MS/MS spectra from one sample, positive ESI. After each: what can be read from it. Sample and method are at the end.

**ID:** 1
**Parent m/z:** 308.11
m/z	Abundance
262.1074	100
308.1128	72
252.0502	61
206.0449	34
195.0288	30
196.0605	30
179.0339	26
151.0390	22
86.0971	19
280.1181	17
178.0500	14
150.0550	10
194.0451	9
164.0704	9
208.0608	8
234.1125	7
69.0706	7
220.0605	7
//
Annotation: Small ions: 151.0390 C8H7O3+, 150.0550 C8H8NO2+, 86.0971 C5H12N+. No formula scored well. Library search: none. Eluted at 2.6 min.

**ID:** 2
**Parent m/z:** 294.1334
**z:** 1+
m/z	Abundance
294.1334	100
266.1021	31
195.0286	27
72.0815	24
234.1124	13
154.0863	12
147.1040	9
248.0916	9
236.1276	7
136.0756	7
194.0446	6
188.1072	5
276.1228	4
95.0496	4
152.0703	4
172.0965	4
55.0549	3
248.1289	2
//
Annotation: Small ions: 154.0863 C8H12NO2+, 136.0756 C8H10NO+, 95.0496 C6H7O+. No formula scored well. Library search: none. Eluted at 2.4 min.

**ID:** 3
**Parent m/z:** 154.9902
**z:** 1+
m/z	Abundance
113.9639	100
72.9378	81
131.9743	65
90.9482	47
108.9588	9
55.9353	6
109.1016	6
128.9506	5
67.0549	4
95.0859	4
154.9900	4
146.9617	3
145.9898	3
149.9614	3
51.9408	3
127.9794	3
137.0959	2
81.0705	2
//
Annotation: Reads as inorganic or metal-containing ion. Estimated probability 0.80. Eluted at 2.7 min.

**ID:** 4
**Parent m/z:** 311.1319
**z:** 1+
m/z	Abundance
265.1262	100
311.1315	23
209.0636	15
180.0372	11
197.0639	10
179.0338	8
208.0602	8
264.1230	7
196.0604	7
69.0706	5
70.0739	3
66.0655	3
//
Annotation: Composition C15H20NO6+; not identified further. What was isolated is the M+1 isotope of that ion. Eluted at 2.5 min.

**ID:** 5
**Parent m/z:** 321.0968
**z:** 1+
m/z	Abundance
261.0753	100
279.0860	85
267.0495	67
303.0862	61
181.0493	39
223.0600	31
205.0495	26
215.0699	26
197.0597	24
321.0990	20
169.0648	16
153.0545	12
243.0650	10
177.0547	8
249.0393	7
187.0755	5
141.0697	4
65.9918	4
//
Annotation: Small ions: 153.0545 C8H9O3+. No formula scored well. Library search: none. Eluted at 2.4 min.

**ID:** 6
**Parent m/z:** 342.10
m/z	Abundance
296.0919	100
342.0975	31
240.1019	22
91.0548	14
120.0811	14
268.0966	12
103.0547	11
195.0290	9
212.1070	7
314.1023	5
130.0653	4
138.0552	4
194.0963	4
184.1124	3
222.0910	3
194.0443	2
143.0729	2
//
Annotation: Small ions: 120.0811 C8H10N+, 103.0547 C8H7+, 91.0548 C7H7+. No formula scored well. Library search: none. Eluted at 2.6 min.

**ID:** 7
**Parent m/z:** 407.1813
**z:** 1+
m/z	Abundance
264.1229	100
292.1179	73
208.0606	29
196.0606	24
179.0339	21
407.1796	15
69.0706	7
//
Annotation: No formula scored well. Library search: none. Eluted at 2.6 min.

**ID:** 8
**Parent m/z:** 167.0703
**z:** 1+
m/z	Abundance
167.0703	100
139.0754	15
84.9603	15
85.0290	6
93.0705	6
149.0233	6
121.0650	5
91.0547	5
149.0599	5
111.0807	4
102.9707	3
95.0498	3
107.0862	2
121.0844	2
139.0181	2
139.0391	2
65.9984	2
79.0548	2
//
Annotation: Small ions: 139.0391 C7H7O3+, 121.0650 C8H9O+, 111.0807 C7H11O+, 91.0547 C7H7+, 85.0290 C4H5O2+, 79.0548 C6H7+. No formula scored well. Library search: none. Eluted at 2.3 min.

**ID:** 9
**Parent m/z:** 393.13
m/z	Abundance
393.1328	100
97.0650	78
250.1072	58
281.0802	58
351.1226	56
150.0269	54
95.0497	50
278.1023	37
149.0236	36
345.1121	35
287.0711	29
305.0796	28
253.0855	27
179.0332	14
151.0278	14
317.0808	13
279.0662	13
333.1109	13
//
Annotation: Reads as metal adduct ion. Estimated probability 0.56. Eluted at 2.4 min.

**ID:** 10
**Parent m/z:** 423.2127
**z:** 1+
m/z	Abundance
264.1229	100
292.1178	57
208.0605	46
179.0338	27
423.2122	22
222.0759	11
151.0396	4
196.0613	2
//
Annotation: No formula scored well. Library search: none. Eluted at 2.9 min.

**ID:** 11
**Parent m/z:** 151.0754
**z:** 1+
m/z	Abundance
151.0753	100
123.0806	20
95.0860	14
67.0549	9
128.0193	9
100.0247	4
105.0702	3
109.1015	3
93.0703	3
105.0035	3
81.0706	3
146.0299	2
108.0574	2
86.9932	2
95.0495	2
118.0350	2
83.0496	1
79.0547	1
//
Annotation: Small ions: 123.0806 C8H11O+, 105.0702 C8H9+, 95.0860 C7H11+, 95.0495 C6H7O+, 93.0703 C7H9+, 83.0496 C5H7O+, 79.0547 C6H7+. No formula scored well. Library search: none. Eluted at 2.5 min.

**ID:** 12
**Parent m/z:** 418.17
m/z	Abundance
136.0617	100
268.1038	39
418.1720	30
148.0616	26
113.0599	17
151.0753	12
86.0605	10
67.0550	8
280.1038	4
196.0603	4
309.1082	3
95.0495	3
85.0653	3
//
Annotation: Small ions: 148.0616 C6H6N5+, 136.0617 C5H6N5+, 113.0599 C6H9O2+, 86.0605 C4H8NO+. No formula scored well. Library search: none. Eluted at 2.3 min.

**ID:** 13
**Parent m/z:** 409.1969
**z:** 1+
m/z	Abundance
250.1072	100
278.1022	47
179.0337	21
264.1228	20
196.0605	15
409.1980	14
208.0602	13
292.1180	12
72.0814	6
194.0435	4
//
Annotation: Small ions: 72.0814 C4H10N+. No formula scored well. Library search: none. Eluted at 2.7 min.

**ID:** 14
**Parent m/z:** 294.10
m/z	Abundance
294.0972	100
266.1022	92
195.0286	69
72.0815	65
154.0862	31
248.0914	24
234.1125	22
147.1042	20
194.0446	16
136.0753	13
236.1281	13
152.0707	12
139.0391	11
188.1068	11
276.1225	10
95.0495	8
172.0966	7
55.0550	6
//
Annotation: Small ions: 154.0862 C8H12NO2+, 152.0707 C8H10NO2+, 95.0495 C6H7O+. No formula scored well. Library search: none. Eluted at 2.5 min.

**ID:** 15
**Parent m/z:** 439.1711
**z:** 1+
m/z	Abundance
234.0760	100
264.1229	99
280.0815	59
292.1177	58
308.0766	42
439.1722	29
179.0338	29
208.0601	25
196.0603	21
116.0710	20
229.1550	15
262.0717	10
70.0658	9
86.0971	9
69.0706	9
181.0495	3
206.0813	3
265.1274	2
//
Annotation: Small ions: 116.0710 C5H10NO2+. No formula scored well. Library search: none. Eluted at 2.4 min.

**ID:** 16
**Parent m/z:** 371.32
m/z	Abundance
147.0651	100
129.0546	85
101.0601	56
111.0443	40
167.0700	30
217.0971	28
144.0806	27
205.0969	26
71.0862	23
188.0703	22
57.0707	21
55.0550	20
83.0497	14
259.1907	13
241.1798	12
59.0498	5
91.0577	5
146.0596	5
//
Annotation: Small ions: 144.0806 C10H10N+, 129.0546 C6H9O3+, 111.0443 C6H7O2+, 101.0601 C5H9O2+, 83.0497 C5H7O+. No formula scored well. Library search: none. Eluted at 2.5 min.

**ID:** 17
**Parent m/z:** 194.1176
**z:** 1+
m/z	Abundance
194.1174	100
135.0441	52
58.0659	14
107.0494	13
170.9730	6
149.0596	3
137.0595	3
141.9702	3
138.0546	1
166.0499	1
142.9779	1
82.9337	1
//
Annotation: Small ions: 107.0494 C7H7O+. No formula scored well. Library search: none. Eluted at 2.5 min.

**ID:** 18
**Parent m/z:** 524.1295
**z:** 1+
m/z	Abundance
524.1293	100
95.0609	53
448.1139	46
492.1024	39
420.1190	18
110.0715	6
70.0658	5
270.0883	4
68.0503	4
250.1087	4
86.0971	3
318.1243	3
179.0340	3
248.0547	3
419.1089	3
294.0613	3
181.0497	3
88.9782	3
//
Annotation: Small ions: 110.0715 C5H8N3+, 95.0609 C5H7N2+. No formula scored well. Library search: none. Eluted at 2.6 min.

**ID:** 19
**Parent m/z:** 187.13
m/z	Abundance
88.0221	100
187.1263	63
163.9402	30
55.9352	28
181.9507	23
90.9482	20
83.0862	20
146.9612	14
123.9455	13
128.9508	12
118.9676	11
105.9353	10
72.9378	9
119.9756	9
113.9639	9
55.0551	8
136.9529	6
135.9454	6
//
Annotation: Reads as inorganic or metal-containing ion. Estimated probability 0.80. Eluted at 2.9 min.

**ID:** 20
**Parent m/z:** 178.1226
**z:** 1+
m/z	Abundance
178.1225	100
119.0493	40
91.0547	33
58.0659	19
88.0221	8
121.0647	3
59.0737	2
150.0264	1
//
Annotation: Small ions: 121.0647 C8H9O+, 91.0547 C7H7+. No formula scored well. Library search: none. Eluted at 2.8 min.

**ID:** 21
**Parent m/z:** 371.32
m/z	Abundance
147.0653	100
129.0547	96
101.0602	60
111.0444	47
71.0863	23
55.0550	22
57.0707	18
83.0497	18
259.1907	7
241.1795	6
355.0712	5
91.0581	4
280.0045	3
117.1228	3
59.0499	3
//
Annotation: Small ions: 147.0653 C6H11O4+, 129.0547 C6H9O3+, 111.0444 C6H7O2+, 101.0602 C5H9O2+, 83.0497 C5H7O+. No formula scored well. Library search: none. Eluted at 2.8 min.

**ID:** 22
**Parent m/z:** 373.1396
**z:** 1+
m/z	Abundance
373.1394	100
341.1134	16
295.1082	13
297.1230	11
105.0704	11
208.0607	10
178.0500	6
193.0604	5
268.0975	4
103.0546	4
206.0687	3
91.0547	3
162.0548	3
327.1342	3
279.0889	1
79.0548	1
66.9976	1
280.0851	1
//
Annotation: Small ions: 105.0704 C8H9+, 103.0546 C8H7+, 91.0547 C7H7+, 79.0548 C6H7+. No formula scored well. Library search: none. Eluted at 2.5 min.

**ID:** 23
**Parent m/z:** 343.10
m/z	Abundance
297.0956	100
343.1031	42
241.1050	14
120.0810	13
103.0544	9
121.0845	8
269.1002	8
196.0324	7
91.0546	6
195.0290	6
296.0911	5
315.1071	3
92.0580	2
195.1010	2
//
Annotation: Ion formula probably C18H16NO6+. What was isolated is the M+1 isotope of that ion. Eluted at 2.6 min.

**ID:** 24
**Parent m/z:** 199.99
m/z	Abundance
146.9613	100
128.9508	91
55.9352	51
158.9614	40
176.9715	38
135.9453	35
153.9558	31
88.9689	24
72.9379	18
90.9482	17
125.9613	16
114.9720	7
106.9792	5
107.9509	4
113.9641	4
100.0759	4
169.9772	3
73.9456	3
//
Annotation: Reads as inorganic or metal-containing ion. Estimated probability 0.80. Eluted at 2.5 min.

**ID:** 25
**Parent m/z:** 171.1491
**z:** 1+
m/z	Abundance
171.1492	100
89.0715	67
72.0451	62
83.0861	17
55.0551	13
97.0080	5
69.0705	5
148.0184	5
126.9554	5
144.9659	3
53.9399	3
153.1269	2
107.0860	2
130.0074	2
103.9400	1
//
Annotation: Small ions: 89.0715 C3H9N2O+, 83.0861 C6H11+, 69.0705 C5H9+. No formula scored well. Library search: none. Eluted at 2.7 min.

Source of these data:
Organism: Epicoccum nigrum
MS platform: Q Exactive Plus
Preparation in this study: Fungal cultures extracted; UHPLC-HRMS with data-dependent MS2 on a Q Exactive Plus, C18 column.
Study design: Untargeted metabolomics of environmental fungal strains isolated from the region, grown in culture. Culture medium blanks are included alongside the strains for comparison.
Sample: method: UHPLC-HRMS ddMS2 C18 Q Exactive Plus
Title: environmental fungi dataset 01
Tags: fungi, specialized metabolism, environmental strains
